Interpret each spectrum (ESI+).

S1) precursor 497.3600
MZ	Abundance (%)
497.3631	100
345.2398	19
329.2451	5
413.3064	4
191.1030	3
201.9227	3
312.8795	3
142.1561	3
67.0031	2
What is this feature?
Ion formula probably C30H50NaO4+. tR 391 s.
Candidates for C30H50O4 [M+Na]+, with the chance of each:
0.06 Penidifarnesylin A, CC(C)=CCC(O)C(C)=CC(O)CC(C)=CCCC=C(C)CC(O)C=C(C)C(O)CC=C(C)C
0.05 CC(C)=CCCC(C)=CC(OC1(O)CC2CCC1(C)C2(C)C)OC1(O)CC2CCC1(C)C2(C)C
0.03 CC(C)=CC(O)CC(C)=CCCC(C)=CCCC1(C)C(CCCO)C(=C(C)C=O)CCC1(C)O
0.03 CC(C)=CCCC(C)=CC(O)CC(C)=CCCC1(C)C(CCCO)C(=C(C)C=O)CCC1(C)O
0.83 other

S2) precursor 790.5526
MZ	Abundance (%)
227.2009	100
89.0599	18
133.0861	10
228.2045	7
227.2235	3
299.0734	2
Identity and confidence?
Likely CCCCCCCCCCCC(=O)OCCOCCOCCOCCOCCOCCOCCOCCOCCOCCOCCOCCOCCO or a close isomer (C38H76O15, [M+NH4]+). Likely class: Fatty Acyls. tR 399 s.
Candidates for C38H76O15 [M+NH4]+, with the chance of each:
0.73 CCCCCCCCCCCC(=O)OCCOCCOCCOCCOCCOCCOCCOCCOCCOCCOCCOCCOCCO
0.27 other

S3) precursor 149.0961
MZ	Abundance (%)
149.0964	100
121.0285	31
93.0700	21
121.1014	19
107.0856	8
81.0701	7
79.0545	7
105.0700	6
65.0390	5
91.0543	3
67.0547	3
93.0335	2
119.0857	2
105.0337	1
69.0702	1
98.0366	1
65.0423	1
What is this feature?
Losses from the precursor: CO to 121.1014, C2H2O to 107.0856. Composition C10H13O+; not identified further. tR 406 s.
Candidates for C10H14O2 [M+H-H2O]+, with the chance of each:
0.46 Perillic acid, C=C(C)C1CC=C(C(=O)O)CC1
0.54 other

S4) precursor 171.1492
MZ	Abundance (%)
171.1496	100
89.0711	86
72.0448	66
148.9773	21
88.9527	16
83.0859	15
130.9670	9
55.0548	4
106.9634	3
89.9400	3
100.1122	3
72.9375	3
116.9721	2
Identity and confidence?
Likely 3-Cyclohexyl-1,1-dimethylurea, CN(C)C(=O)NC1CCCCC1 (C9H18N2O, [M+H]+). tR 389 s.
Candidates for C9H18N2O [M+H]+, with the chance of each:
0.74 3-Cyclohexyl-1,1-dimethylurea, CN(C)C(=O)NC1CCCCC1
0.26 other

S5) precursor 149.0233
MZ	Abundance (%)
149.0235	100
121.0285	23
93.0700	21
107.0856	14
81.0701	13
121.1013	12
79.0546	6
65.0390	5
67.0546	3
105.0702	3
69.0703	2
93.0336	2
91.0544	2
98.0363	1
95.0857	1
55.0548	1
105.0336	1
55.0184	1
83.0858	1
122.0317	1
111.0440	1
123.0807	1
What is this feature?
Losses from the precursor: CO to 121.0285. Composition C8H5O3+; not identified further. tR 404 s.

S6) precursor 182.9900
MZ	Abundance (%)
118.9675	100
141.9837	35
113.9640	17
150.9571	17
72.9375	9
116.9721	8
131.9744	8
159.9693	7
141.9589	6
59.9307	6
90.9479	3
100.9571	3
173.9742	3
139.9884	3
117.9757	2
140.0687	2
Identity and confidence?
Likely inorganic or metal-containing ion. tR 398 s.

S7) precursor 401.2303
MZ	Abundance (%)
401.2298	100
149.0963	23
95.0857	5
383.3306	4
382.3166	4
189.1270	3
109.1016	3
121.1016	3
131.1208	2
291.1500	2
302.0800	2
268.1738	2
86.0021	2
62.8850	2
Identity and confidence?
Ion formula probably C22H34NaO5+. This scan alone may not settle the call. tR 386 s.

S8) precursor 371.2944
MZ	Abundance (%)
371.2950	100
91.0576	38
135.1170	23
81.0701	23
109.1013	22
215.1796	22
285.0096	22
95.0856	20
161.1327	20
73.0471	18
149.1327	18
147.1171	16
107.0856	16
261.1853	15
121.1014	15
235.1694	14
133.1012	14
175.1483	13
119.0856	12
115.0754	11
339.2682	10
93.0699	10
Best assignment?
Losses from the precursor: CH4O to 339.2682. Composition C25H39O2+; not identified further. Likely class: Steroids and steroid derivatives. tR 405 s.

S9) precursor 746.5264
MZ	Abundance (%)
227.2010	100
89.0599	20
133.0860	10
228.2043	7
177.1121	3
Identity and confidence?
Likely CCCCCCCCCCCC(=O)OCCOCCOCCOCCOCCOCCOCCOCCOCCOCCOCCOCCO or a close isomer (C36H72O14, [M+NH4]+). Likely class: Fatty Acyls. tR 400 s.
Candidates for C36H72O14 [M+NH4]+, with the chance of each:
0.71 CCCCCCCCCCCC(=O)OCCOCCOCCOCCOCCOCCOCCOCCOCCOCCOCCOCCO
0.29 other

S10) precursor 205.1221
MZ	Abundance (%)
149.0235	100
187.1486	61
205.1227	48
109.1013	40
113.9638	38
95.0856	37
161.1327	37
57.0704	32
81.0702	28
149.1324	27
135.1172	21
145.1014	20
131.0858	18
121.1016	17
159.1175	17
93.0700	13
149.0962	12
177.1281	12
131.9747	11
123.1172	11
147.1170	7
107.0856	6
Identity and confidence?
Losses from the precursor: CO to 177.1281, CO2 to 161.1327, CH2O2 to 159.1175, C2H4O2 to 145.1014. Ion formula probably C13H17O2+. tR 404 s.

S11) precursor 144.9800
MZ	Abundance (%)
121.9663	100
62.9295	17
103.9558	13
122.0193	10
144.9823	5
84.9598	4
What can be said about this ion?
Likely inorganic or metal-containing ion. tR 386 s.

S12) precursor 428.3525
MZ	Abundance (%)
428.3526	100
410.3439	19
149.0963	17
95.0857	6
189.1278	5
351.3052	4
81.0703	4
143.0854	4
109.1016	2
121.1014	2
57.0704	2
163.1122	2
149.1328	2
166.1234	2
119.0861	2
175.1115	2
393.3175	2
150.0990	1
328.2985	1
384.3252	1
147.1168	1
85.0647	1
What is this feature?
Losses from the precursor: H2O to 410.3439. Ion formula probably C28H46NO2+. tR 388 s.

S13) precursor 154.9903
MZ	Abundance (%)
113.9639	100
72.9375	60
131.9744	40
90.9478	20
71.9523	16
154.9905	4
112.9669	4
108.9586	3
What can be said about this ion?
Likely inorganic or metal-containing ion. tR 390 s.

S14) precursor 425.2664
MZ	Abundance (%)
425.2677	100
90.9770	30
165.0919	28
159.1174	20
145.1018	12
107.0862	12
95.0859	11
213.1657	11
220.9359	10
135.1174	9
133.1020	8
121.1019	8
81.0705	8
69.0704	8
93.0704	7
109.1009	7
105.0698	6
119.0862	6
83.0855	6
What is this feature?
Ion formula probably C25H38NaO4+. This ion alone may not settle the call. tR 388 s.

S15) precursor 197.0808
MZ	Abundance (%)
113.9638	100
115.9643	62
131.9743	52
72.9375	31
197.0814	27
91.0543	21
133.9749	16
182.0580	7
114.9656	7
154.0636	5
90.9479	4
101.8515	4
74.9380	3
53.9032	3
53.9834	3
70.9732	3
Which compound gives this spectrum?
Ion formula probably C10H13O4+. This scan alone may not settle the call. Some main peaks are unassigned, so the spectrum may be mixed. tR 396 s.

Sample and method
Organism or sample type: Rattus norvegicus
Acquired on: Q Exactive
Preparation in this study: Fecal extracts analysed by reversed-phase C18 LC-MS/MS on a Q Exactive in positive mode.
Sample metadata: setting: chronic disruption of rhythms; material: feces; treatment: prebiotic diet
Title: ONR Primary - Rat - fecal
Tags: ONR, Stool, metabolomics, sleep, GNPS
